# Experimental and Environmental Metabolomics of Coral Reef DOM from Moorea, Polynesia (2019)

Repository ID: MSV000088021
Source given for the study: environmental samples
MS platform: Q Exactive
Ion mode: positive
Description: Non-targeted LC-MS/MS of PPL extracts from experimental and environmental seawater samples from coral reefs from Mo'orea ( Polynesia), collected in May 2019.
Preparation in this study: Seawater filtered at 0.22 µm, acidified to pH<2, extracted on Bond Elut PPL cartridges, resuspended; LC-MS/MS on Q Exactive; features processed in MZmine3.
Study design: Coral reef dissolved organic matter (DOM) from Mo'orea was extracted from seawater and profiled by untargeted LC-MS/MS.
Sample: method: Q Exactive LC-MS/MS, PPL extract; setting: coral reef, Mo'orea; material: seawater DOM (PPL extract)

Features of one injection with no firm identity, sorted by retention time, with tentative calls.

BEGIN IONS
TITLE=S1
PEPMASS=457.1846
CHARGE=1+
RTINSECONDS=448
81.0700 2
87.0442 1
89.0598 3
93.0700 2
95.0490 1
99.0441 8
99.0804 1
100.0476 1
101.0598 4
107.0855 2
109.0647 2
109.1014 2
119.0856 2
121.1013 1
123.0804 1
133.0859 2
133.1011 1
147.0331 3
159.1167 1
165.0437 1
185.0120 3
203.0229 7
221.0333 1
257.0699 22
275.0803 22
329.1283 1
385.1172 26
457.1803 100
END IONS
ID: By mass alone: 101.0598 C5H9O2+, 99.0441 C5H7O2+, 89.0598 C4H9O2+. No formula scored well. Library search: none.

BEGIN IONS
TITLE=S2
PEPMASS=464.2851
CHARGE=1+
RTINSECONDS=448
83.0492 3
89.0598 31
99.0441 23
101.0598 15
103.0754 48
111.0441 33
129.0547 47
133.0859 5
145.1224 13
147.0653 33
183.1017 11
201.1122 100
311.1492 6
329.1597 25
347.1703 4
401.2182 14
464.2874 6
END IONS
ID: Assigned ions: 201.1122 C10H17O4+, 103.0754 C5H11O2+. Likely formula C22H38O9 ([M+NH4]+, ion C22H42NO9+).

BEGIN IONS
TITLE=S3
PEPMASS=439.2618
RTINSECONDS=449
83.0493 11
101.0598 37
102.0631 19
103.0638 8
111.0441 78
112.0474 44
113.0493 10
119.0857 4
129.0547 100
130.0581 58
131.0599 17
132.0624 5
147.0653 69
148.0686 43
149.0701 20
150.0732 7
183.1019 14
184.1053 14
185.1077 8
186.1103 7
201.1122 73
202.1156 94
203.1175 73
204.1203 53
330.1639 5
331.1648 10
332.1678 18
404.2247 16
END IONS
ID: Losses from the precursor: H2O + NH3 to 404.2247. By mass alone: 147.0653 C6H11O4+, 129.0547 C6H9O3+, 111.0441 C6H7O2+. No formula scored well. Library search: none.

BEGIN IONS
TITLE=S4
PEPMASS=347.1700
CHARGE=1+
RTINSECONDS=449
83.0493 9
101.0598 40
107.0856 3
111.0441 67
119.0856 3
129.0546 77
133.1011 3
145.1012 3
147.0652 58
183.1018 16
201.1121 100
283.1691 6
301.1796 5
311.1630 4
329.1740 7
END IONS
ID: Losses from the precursor: C6H10O4 to 201.1121. Likely formula C16H26O8 ([M+H]+, ion C16H27O8+).
Ranked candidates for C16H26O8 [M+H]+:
- 0.41 6-[4-(5-carboxypentanoyloxy)butoxy]-6-oxohexanoic acid, O=C(O)CCCCC(=O)OCCCCOC(=O)CCCCC(=O)O
- 0.15 6-[3-(5-carboxypentanoyloxy)butoxy]-6-oxohexanoic acid, CC(CCOC(=O)CCCCC(=O)O)OC(=O)CCCCC(=O)O
- 0.05 CC(COC(=O)CCCCC(=O)O)COC(=O)CCCCC(=O)O
- 0.39 other

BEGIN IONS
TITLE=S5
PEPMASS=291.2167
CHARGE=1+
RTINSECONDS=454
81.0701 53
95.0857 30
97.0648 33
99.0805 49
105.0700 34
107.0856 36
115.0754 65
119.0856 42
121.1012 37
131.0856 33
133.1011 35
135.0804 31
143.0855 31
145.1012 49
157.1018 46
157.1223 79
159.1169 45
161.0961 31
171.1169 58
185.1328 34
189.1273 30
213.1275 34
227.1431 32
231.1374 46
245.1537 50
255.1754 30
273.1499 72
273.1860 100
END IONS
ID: Tentative composition C15H31O5+. A better scan would help confirm this.

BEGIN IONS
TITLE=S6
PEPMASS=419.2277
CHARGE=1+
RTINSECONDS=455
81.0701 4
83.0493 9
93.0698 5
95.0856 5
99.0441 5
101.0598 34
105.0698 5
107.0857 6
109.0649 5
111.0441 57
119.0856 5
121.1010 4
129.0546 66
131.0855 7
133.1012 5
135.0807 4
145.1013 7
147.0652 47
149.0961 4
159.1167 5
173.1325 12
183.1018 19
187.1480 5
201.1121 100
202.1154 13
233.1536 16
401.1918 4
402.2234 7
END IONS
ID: Assigned ions: 201.1121 C10H17O4+, 183.1018 C10H15O3+, 147.0652 C6H11O4+, 129.0546 C6H9O3+, 111.0441 C6H7O2+, 101.0598 C5H9O2+. [M+H]+ of C20H34O9; best candidate, uncertain: (AA-BD)2 linear, O=C(O)CCCCC(=O)OCCCCOC(=O)CCCCC(=O)OCCCCO.
Ranked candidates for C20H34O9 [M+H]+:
- 0.59 (AA-BD)2 linear, O=C(O)CCCCC(=O)OCCCCOC(=O)CCCCC(=O)OCCCCO
- 0.41 other

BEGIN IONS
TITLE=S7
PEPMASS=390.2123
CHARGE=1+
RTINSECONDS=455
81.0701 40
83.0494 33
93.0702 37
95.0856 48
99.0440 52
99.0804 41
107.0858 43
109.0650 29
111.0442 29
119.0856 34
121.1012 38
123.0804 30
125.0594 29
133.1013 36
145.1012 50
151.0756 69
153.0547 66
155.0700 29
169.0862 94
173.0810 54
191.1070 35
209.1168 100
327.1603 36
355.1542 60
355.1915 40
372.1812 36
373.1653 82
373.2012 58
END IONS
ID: Fragments: 209.1168 C12H17O3+, 173.0810 C8H13O4+, 169.0862 C9H13O3+, 153.0547 C8H9O3+, 151.0756 C9H11O2+, 99.0440 C5H7O2+. Tentative composition C18H32NO8+.

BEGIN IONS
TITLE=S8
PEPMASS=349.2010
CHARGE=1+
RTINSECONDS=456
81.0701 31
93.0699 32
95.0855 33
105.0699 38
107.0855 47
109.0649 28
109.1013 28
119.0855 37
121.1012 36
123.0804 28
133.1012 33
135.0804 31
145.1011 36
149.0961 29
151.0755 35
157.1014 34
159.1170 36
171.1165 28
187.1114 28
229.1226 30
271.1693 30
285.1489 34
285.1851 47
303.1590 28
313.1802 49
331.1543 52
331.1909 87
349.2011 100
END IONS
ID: Losses from the precursor: H2O to 331.1909, 2 H2O to 313.1802, C2H6O to 303.1590, CH2O2 + H2O to 285.1851. Fragments: 331.1909 C20H27O4+, 313.1802 C20H25O3+, 285.1851 C19H25O2+, 107.0855 C8H11+. Likely formula C20H28O5 ([M+H]+, ion C20H29O5+).
